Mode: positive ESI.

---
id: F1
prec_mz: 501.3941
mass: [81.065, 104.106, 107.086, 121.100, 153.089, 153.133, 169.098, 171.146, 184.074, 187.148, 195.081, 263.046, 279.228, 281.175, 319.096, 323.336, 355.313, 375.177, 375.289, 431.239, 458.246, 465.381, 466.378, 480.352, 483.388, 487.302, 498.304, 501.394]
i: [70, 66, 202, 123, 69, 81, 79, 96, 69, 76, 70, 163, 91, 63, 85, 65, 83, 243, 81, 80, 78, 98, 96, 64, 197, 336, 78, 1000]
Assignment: Ion formula probably C32H53O4+. tR 9.8 min.

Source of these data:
Species: Homo sapiens
Instrument: maXis 4G
Preparation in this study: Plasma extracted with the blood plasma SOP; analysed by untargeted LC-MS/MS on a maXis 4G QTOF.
Material: blood plasma
Clinical group: healthy
Dataset: Nobel twin study blood plasma
Tags: blood, serum, twins, NAFLD, Cirrhosis
